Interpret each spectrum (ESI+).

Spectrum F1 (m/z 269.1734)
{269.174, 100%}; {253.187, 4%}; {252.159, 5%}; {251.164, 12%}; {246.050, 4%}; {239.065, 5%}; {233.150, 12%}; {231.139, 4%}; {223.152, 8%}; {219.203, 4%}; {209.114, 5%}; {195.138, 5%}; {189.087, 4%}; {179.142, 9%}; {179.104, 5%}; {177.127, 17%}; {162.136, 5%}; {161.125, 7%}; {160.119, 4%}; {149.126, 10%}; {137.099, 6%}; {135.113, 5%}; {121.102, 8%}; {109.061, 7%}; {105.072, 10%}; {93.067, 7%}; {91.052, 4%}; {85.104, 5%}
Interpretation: Mass differences fit H2O to 251.164. Tentative composition C15H25O4+. It comes off at 238 s.

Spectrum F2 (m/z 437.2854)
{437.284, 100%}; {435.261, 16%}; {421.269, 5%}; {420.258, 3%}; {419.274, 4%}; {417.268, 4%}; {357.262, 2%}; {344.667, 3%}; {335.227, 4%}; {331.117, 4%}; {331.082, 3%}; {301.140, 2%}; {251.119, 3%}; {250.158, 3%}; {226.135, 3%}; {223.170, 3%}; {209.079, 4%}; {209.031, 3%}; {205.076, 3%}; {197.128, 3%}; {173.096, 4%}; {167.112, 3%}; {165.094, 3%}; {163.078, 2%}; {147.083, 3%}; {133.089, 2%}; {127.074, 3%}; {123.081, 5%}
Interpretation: Mass differences fit NH3 to 420.258, H2O to 419.274. By mass alone: 123.081 C8H11O+. No formula scored well. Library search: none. It comes off at 239 s.

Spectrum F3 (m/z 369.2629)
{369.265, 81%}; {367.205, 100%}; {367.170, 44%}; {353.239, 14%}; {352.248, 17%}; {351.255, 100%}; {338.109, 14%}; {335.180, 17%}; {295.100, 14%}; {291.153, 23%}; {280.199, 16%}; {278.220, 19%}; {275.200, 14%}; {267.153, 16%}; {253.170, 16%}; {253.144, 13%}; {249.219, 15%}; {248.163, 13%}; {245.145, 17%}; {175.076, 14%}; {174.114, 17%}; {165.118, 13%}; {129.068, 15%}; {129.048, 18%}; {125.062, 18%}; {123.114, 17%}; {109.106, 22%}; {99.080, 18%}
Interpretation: Tentative composition C21H37O5+. Some main peaks are unassigned, so the spectrum may be mixed. It comes off at 239 s.

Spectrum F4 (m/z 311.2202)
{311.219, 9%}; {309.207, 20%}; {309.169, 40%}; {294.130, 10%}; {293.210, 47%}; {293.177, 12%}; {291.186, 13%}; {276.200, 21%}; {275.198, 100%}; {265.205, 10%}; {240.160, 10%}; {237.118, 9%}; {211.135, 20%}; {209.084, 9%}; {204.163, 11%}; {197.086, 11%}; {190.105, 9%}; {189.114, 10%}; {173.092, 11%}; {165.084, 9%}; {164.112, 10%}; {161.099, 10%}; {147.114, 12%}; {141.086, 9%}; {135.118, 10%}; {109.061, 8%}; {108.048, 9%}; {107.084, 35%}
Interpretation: Mass differences fit H2O to 293.210, 2 H2O to 275.198. C18H31O4+; most likely C18H30O4 as [M+H]+. No structure assigned. It comes off at 239 s.

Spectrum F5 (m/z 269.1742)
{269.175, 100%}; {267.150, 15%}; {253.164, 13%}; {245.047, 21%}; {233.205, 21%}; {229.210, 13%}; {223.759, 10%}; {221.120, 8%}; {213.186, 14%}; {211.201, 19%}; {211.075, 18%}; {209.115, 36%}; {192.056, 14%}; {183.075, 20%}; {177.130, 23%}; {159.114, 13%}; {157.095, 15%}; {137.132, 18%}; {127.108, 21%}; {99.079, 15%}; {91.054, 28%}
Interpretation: Mass differences fit C5H8O4 to 137.132. Tentative composition C15H25O4+. It comes off at 240 s.

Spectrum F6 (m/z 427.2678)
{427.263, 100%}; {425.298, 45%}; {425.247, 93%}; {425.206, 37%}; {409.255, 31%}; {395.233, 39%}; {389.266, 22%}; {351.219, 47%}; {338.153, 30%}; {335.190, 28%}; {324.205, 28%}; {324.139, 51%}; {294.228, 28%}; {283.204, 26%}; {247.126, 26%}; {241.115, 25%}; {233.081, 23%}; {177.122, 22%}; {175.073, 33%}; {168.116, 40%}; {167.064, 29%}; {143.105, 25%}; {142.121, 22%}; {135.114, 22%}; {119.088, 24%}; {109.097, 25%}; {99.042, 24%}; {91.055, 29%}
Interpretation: Mass differences fit H2O to 409.255. By mass alone: 91.055 C7H7+. No formula scored well. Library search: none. It comes off at 242 s.

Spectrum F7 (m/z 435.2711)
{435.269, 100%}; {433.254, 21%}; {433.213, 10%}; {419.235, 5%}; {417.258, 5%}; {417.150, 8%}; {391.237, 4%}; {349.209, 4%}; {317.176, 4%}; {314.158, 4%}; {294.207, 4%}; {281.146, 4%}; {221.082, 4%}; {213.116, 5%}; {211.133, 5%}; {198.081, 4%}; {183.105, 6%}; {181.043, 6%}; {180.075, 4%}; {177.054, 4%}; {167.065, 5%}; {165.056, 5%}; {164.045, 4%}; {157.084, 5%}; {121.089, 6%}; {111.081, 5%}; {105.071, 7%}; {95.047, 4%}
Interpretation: Mass differences fit H2O to 417.258. By mass alone: 111.081 C7H11O+, 105.071 C8H9+. No formula scored well. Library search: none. It comes off at 242 s.

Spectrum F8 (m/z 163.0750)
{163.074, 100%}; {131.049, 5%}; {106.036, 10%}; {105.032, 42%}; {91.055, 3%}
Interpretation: Mass differences fit CH4O to 131.049. Tentative composition C10H11O2+. May be an in-source fragment. Estimated probability 0.78. It comes off at 243 s.

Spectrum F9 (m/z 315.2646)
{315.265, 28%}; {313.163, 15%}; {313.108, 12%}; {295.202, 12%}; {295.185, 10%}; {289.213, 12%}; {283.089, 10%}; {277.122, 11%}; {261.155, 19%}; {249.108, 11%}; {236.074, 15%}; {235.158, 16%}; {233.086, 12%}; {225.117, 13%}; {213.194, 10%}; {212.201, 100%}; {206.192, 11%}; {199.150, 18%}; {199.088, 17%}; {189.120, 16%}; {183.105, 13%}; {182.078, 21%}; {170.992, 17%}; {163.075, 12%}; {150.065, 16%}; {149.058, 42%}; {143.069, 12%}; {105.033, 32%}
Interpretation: Ion formula C17H35N2O3+; adduct and structure open. This scan alone may not settle the call. Some main peaks are unassigned, so the spectrum may be mixed. It comes off at 243 s.

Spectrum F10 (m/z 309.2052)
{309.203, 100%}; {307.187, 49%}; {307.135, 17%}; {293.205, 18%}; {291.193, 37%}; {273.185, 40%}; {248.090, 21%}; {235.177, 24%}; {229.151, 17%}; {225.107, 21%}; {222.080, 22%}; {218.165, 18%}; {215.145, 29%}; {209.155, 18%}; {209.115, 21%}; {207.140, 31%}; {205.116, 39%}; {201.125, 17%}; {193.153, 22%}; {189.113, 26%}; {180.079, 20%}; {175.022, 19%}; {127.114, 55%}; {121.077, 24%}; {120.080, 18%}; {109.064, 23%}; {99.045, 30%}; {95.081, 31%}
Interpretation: Mass differences fit H2O to 291.193, 2 H2O to 273.185. By mass alone: 99.045 C5H7O2+. No formula scored well. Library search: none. It comes off at 244 s.

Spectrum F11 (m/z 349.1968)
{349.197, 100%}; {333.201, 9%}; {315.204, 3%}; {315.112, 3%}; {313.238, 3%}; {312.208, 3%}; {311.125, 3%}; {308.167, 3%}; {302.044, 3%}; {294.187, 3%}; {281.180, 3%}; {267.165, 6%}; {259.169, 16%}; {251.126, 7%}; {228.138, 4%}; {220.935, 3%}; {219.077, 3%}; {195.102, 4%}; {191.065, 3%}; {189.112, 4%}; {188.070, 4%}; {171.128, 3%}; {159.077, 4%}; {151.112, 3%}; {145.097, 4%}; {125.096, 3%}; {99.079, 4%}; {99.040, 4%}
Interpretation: Tentative composition C18H30NaO5+. This scan alone may not settle the call. It comes off at 245 s.

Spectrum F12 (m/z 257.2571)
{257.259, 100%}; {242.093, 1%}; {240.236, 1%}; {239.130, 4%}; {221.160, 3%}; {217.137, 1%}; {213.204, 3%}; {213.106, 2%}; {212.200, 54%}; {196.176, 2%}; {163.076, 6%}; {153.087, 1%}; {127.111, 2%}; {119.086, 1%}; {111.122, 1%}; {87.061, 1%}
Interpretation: Mass differences fit C2H7N to 212.200. C15H33N2O+; most likely C15H32N2O as [M+H]+. No structure assigned. This scan alone may not settle the call. Estimated probability 0.90. It comes off at 246 s.
Candidates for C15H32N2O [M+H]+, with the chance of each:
N-[3-(dimethylamino)propyl]decanamide, CCCCCCCCCC(=O)NCCCN(C)C (0.23)
N-[2-(dimethylamino)ethyl]undecanamide, CCCCCCCCCCC(=O)NCCN(C)C (0.06)
something else (0.71)

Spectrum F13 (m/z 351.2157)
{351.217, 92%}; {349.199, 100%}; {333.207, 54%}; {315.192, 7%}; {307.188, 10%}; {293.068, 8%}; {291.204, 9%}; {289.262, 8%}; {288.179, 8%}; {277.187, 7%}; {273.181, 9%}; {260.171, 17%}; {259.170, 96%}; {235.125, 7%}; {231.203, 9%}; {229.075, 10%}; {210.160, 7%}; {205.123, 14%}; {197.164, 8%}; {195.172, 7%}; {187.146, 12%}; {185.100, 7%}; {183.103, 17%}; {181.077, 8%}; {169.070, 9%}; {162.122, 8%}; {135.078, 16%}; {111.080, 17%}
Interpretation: Mass differences fit H2O to 333.207. C20H31O5+; most likely C20H30O5 as [M+H]+. No structure assigned. Estimated probability 0.71. It comes off at 246 s.

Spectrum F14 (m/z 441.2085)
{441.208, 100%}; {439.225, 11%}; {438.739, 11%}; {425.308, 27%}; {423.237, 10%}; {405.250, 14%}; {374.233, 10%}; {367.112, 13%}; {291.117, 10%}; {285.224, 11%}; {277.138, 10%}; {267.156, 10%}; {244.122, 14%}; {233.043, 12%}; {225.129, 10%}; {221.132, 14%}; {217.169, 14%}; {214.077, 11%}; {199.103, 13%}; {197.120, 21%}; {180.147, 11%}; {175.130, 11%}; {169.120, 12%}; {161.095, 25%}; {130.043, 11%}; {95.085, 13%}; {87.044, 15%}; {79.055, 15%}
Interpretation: Tentative composition C20H34NaO9+. This ion alone may not settle the call. It comes off at 246 s.

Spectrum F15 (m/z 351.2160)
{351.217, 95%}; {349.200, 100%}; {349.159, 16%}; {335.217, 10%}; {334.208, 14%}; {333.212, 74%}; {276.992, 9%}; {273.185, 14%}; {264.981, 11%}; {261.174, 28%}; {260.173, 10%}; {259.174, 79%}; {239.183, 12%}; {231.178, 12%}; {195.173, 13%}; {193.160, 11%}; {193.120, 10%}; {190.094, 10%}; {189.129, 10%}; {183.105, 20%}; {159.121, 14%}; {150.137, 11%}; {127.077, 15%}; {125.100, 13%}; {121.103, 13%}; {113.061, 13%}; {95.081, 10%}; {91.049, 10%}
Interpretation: C20H31O5+; most likely C20H30O5 as [M+H]+. No structure assigned. Some main peaks are unassigned, so the spectrum may be mixed. It comes off at 247 s.

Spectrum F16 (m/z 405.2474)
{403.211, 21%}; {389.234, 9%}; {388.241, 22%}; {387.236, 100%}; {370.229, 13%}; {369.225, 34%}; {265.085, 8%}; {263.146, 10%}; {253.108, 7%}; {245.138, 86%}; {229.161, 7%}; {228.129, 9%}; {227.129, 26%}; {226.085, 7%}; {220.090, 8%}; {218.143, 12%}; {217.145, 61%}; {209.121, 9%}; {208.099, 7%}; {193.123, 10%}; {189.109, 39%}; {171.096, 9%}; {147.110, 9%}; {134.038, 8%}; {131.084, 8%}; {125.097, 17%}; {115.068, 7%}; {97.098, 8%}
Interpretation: Mass differences fit H2O to 387.236, 2 H2O to 369.225. Tentative composition C20H37O8+. It comes off at 249 s.

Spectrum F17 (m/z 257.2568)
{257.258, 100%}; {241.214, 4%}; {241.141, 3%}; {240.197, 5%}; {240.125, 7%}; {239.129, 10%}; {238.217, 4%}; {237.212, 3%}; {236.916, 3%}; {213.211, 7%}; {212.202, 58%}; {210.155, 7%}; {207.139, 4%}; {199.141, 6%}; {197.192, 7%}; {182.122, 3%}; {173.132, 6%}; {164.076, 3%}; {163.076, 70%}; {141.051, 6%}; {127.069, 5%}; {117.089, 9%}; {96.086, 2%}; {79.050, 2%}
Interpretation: Ion formula C15H33N2O+; adduct and structure open. This scan alone may not settle the call. It comes off at 249 s.

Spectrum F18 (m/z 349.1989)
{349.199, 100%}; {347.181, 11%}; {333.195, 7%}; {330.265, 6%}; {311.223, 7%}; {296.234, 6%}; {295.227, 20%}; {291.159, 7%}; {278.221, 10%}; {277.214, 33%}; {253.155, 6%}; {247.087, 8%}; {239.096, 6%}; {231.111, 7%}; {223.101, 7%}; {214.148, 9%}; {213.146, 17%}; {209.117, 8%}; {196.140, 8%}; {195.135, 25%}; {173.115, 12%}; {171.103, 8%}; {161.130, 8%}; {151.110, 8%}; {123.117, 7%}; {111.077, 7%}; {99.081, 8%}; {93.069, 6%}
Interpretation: Tentative composition C20H29O5+. This scan alone may not settle the call. It comes off at 249 s.

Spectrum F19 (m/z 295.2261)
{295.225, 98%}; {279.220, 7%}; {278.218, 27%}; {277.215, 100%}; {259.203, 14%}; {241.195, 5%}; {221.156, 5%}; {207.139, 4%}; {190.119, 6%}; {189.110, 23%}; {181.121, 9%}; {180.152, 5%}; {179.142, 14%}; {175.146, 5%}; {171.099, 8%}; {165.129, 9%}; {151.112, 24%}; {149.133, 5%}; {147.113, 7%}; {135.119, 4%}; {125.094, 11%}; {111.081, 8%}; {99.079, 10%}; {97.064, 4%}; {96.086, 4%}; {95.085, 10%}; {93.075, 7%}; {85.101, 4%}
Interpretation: Mass differences fit H2O to 277.215. C18H31O3+; most likely C18H30O3 as [M+H]+. No structure assigned. Estimated probability 0.81. It comes off at 250 s.

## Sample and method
Sample origin: Homo sapiens
Instrument: maXis
Study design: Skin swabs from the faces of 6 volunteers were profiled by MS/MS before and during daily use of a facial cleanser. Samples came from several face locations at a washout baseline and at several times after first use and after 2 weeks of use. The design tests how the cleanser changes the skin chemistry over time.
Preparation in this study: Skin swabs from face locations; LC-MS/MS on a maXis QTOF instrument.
Time: day 1, 4 hours after first use
Material: facial skin swab
Treatment: Colgate facial cleanser
Title: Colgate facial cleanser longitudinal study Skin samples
